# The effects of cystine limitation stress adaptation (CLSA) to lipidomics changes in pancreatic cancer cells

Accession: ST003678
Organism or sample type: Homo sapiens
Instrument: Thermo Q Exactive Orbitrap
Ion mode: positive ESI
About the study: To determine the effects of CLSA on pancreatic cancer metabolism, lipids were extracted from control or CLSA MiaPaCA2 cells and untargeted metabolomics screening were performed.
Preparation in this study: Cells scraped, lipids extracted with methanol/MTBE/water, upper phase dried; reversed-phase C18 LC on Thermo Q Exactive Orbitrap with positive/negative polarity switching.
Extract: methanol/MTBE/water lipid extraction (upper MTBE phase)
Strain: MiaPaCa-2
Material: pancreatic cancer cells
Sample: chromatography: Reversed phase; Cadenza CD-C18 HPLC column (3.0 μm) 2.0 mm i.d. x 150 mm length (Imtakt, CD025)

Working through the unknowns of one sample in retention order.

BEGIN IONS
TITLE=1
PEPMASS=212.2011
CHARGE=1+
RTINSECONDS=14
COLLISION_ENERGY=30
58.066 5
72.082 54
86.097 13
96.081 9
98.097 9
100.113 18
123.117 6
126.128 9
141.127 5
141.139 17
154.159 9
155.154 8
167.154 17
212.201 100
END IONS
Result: Ion formula probably C13H26NO+. (p = 0.86).
Peaks:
58.066 C3H8N+
72.082 C4H10N+
86.097 C5H12N+
96.081 C6H10N+
98.097 C6H12N+
100.113 C6H14N+
123.117 C9H15+ loss of C4H11NO
126.128 C8H16N+ loss of C5H10O
141.127 C9H17O+ loss of C4H9N
154.159 C10H20N+ loss of C3H6O
212.201 C13H26NO+ precursor

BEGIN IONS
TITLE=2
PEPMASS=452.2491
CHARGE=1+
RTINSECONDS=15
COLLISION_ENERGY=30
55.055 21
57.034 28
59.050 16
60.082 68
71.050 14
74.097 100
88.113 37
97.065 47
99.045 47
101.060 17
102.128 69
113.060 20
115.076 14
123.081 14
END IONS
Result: Tentative formulas, best first: C20H38NO10+ (94% of fragment height). Under C20H38NO10+: main product ions: 123.081 C8H11O+, 115.076 C6H11O2+, 113.060 C6H9O2+, 101.060 C5H9O2+, 99.045 C5H7O2+, 97.065 C6H9O+, 71.050 C4H7O+, 59.050 C3H7O+, 57.034 C3H5O+, 55.055 C4H7+.

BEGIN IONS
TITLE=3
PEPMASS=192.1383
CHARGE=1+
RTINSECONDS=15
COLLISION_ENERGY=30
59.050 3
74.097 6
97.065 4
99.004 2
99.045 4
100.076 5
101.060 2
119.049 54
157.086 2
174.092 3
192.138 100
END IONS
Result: [M+H]+ of C12H17NO, probably DEET, CCN(CC)C(=O)c1cccc(C)c1. Likely class: Benzene and substituted derivatives. (p = 0.76).
Peaks:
59.050 C3H7O+
74.097 C4H12N+ from *N(CC)CC
97.065 C6H9O+ loss of C6H9N
100.076 C5H10NO+ from *C(=O)N(CC)CC
119.049 C8H7O+ from *C(=O)c1cccc(C)c1
192.138 C12H18NO+ precursor
Chance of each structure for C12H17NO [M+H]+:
DEET, CCN(CC)C(=O)c1cccc(C)c1, p=76%
N,N-diethyl-4-methylbenzamide, CCN(CC)C(=O)c1ccc(C)cc1, p=4%
other, p=20%

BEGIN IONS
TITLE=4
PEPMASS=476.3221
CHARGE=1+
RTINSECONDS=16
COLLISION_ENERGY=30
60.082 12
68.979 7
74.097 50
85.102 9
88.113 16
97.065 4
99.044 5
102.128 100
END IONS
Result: Tentative formulas, best first: C24H46NO8+ (86% of fragment height). Under C24H46NO8+: assigned ions: 102.128 C6H16N+, 99.044 C5H7O2+, 97.065 C6H9O+, 88.113 C5H14N+, 85.102 C6H13+, 74.097 C4H12N+, 60.082 C3H10N+.

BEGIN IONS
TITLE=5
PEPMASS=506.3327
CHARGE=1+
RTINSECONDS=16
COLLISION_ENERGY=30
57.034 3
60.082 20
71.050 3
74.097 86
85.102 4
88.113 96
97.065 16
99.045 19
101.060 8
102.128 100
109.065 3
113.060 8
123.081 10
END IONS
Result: Tentative formulas, best first: C25H48NO9+ (94% of fragment height). Under C25H48NO9+: fragments: 123.081 C8H11O+, 113.060 C6H9O2+, 101.060 C5H9O2+, 99.045 C5H7O2+, 97.065 C6H9O+.

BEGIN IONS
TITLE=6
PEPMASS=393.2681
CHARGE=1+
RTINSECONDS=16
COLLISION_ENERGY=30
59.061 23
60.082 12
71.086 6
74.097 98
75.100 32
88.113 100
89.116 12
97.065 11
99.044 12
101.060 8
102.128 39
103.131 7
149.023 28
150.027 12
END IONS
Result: Small ions: 102.128 C6H16N+, 101.060 C5H9O2+, 99.044 C5H7O2+, 97.065 C6H9O+, 88.113 C5H14N+, 74.097 C4H12N+, 71.086 C5H11+, 59.061 C2H7N2+.

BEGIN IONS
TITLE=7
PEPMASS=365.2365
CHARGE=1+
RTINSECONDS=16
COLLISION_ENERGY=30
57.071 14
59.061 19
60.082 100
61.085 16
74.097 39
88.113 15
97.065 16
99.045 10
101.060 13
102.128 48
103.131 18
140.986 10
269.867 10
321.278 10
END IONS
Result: Small ions: 102.128 C6H16N+, 101.060 C5H9O2+, 99.045 C5H7O2+, 97.065 C6H9O+, 88.113 C5H14N+, 74.097 C4H12N+, 60.082 C3H10N+, 57.071 C4H9+.

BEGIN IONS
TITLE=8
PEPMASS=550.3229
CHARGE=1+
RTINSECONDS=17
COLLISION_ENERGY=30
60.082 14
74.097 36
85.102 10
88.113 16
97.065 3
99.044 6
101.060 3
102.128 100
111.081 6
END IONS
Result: Tentative formulas, best first: C26H48NO11+ (72% of fragment height). Under C26H48NO11+: peaks explained: 111.081 C7H11O+, 99.044 C5H7O2+, 85.102 C6H13+. The spectrum may be mixed.

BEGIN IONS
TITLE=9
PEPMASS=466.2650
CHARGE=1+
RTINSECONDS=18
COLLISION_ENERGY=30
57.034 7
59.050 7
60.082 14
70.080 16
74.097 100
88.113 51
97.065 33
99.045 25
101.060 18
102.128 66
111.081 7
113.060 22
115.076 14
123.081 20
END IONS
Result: Tentative formulas, best first: C21H40NO10+ (81% of fragment height). Under C21H40NO10+: peaks explained: 123.081 C8H11O+, 115.076 C6H11O2+, 113.060 C6H9O2+, 111.081 C7H11O+, 101.060 C5H9O2+, 99.045 C5H7O2+, 97.065 C6H9O+, 59.050 C3H7O+, 57.034 C3H5O+.

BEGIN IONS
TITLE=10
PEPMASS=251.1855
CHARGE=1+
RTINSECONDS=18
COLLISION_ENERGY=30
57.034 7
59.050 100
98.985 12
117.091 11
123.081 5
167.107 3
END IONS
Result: Ion formula probably C12H27O5+. This spectrum alone may not be enough to confirm it. (p = 0.84).
Peaks:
57.034 C3H5O+
59.050 C3H7O+
117.091 C6H13O2+
123.081 C8H11O+
Chance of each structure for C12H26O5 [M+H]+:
Tetrapropylene glycol, CC(O)COC(C)COC(C)COC(C)CO, p=21%
other, p=79%

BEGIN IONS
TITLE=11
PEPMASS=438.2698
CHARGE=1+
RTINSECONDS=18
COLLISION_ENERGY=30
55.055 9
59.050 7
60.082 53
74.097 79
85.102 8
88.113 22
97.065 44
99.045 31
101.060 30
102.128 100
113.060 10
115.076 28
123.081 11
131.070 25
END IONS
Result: Small ions: 131.070 C6H11O3+, 123.081 C8H11O+, 115.076 C6H11O2+, 113.060 C6H9O2+, 102.128 C6H16N+, 101.060 C5H9O2+, 99.045 C5H7O2+, 97.065 C6H9O+, 88.113 C5H14N+, 85.102 C6H13+, 74.097 C4H12N+.

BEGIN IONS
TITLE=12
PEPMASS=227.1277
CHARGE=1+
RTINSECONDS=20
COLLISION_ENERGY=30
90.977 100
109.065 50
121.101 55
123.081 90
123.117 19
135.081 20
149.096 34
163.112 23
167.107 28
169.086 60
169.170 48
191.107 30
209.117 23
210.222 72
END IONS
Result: Mass differences fit 2 H2O to 191.107. Small ions: 149.096 C10H13O+, 135.081 C9H11O+, 123.117 C9H15+, 123.081 C8H11O+, 121.101 C9H13+, 109.065 C7H9O+. The spectrum may be mixed.

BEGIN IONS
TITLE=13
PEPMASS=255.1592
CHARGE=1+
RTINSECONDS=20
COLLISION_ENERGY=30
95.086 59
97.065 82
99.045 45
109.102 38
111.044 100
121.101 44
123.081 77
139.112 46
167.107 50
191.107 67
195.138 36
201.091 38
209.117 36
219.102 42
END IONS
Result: Ion C14H23O4+, likely [M+H]+ of C14H22O4; structure open. (p = 0.78).
Peaks:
95.086 C7H11+
97.065 C6H9O+
99.045 C5H7O2+
109.102 C8H13+
111.044 C6H7O2+
121.101 C9H13+
123.081 C8H11O+
139.112 C9H15O+
167.107 C10H15O2+ loss of C4H8O2
191.107 C12H15O2+ loss of C2H8O2
195.138 C12H19O2+ loss of C2H4O2
209.117 C12H17O3+ loss of C2H6O

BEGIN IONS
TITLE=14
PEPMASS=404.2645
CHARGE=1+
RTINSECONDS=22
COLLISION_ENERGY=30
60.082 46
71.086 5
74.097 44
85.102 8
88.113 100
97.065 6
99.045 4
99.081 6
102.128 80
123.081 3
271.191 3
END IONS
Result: Small ions: 102.128 C6H16N+, 99.081 C6H11O+, 97.065 C6H9O+, 88.113 C5H14N+, 85.102 C6H13+, 74.097 C4H12N+.

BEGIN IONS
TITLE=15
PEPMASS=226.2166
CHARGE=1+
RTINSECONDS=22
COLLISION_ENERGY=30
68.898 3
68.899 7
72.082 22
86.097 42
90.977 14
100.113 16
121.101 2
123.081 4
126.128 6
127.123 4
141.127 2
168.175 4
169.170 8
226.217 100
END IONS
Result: Ion C14H28NO+, likely [M+H]+ of C14H27NO; structure open. (p = 0.71).
Peaks:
72.082 C4H10N+
86.097 C5H12N+
100.113 C6H14N+
121.101 C9H13+
123.081 C8H11O+
126.128 C8H16N+
141.127 C9H17O+ loss of C5H11N
168.175 C11H22N+ loss of C3H6O
226.217 C14H28NO+ precursor

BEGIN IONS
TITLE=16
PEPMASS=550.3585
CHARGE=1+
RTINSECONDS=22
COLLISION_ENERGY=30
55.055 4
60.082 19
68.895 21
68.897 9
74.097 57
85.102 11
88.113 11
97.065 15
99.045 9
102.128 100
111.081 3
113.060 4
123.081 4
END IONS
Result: Tentative formulas, best first: C27H52NO10+ (62% of fragment height). Under C27H52NO10+: assigned ions: 99.045 C5H7O2+, 97.065 C6H9O+, 85.102 C6H13+.

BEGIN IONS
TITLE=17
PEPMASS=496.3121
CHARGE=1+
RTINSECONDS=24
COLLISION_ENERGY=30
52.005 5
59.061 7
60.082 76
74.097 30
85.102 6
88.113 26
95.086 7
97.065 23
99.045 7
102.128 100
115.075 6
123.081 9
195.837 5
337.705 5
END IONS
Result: Tentative formulas, best first: C23H46NO10+ (80% of fragment height). Under C23H46NO10+: fragment formulas: 123.081 C8H11O+, 115.075 C6H11O2+, 99.045 C5H7O2+, 97.065 C6H9O+, 95.086 C7H11+, 85.102 C6H13+.

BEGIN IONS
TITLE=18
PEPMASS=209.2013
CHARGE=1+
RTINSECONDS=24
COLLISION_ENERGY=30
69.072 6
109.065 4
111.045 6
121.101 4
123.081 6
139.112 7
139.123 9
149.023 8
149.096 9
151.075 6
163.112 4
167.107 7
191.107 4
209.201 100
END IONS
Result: Ion formula probably C13H25N2+. This spectrum alone may not be enough to confirm it.

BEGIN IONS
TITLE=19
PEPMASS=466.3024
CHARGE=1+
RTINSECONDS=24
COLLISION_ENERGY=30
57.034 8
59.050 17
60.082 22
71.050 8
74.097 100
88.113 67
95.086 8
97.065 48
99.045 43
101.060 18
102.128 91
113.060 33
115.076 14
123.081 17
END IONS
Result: Small ions: 123.081 C8H11O+, 115.076 C6H11O2+, 113.060 C6H9O2+, 102.128 C6H16N+, 101.060 C5H9O2+, 99.045 C5H7O2+, 97.065 C6H9O+, 95.086 C7H11+, 88.113 C5H14N+, 74.097 C4H12N+, 71.050 C4H7O+, 60.082 C3H10N+, 59.050 C3H7O+, 57.034 C3H5O+. Tentative formulas, best first: C22H44NO9+ (97% of fragment height).

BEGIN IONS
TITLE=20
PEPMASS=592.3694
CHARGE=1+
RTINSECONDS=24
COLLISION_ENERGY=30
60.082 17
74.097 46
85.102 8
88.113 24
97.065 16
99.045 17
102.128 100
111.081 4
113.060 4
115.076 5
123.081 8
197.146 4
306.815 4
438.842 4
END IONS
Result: Tentative formulas, best first: C29H54NO11+ (73% of fragment height). Under C29H54NO11+: peaks explained: 123.081 C8H11O+, 115.076 C6H11O2+, 113.060 C6H9O2+, 111.081 C7H11O+, 99.045 C5H7O2+, 97.065 C6H9O+, 85.102 C6H13+.

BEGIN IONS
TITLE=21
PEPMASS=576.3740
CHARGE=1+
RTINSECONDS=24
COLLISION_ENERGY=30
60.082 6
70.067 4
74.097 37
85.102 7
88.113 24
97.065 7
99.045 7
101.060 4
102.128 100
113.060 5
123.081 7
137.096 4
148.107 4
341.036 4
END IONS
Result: Tentative formulas, best first: C29H54NO10+ (78% of fragment height). Under C29H54NO10+: fragments: 123.081 C8H11O+, 113.060 C6H9O2+, 101.060 C5H9O2+, 99.045 C5H7O2+, 97.065 C6H9O+, 85.102 C6H13+.

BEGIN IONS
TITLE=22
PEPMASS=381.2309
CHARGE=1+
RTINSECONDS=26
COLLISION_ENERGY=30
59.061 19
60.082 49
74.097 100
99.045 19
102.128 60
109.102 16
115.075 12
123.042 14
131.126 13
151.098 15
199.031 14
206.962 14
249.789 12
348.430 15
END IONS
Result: Small ions: 109.102 C8H13+, 102.128 C6H16N+, 99.045 C5H7O2+, 74.097 C4H12N+.

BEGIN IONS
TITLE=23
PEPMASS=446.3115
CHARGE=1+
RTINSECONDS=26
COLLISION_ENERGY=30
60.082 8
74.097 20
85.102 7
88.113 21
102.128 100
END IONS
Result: Tentative formulas, best first: C23H44NO7+ (82% of fragment height). Under C23H44NO7+: fragments: 102.128 C6H16N+, 88.113 C5H14N+, 85.102 C6H13+, 74.097 C4H12N+, 60.082 C3H10N+.

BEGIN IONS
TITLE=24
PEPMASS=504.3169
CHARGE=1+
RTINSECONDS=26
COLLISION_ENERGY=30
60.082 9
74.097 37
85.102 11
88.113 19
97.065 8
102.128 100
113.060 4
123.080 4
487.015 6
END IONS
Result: Tentative formulas, best first: C25H46NO9+ (83% of fragment height). Under C25H46NO9+: fragment formulas: 123.080 C8H11O+, 113.060 C6H9O2+, 97.065 C6H9O+, 85.102 C6H13+.

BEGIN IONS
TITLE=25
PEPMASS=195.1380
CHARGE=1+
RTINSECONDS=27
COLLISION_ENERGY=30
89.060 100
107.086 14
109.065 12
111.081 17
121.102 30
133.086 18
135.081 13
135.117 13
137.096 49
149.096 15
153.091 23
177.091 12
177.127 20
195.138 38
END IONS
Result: Ion C12H19O2+, likely [M+H]+ of C12H18O2; structure open. (p = 0.85) The spectrum may be mixed.
Peaks:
107.086 C8H11+ loss of C4H8O2
109.065 C7H9O+ loss of C5H10O
111.081 C7H11O+ loss of C5H8O
121.102 C9H13+ loss of C3H6O2
135.081 C9H11O+ loss of C3H8O
135.117 C10H15+ loss of C2H4O2
137.096 C9H13O+ loss of C3H6O
149.096 C10H13O+ loss of C2H6O
153.091 C9H13O2+ loss of C3H6
177.127 C12H17O+ loss of H2O
195.138 C12H19O2+ precursor

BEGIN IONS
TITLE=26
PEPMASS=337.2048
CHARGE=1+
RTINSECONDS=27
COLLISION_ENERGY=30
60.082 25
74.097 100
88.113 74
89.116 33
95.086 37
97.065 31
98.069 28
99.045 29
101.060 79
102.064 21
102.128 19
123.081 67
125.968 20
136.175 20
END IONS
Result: Small ions: 123.081 C8H11O+, 102.128 C6H16N+, 101.060 C5H9O2+, 99.045 C5H7O2+, 97.065 C6H9O+, 95.086 C7H11+, 88.113 C5H14N+, 74.097 C4H12N+, 60.082 C3H10N+.

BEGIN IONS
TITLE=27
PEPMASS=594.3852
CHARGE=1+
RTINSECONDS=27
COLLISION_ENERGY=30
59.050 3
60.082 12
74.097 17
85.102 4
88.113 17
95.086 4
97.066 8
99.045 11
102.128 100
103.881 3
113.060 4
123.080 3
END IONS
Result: Tentative formulas, best first: C29H56NO11+ (81% of fragment height). Under C29H56NO11+: peaks explained: 113.060 C6H9O2+, 99.045 C5H7O2+, 97.066 C6H9O+.

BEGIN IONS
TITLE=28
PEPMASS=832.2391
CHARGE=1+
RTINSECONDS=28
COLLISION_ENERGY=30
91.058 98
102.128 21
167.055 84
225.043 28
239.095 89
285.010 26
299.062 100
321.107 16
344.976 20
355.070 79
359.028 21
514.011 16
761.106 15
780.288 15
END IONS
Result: Likely siloxane background ion. (p = 0.95)

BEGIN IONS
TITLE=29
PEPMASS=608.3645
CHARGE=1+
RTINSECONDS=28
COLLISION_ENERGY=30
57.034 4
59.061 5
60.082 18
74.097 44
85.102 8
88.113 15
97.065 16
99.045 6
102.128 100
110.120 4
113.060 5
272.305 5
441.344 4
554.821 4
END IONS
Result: Tentative formulas, best first: C29H54NO12+ (66% of fragment height). Under C29H54NO12+: fragment formulas: 113.060 C6H9O2+, 99.045 C5H7O2+, 97.065 C6H9O+, 85.102 C6H13+.
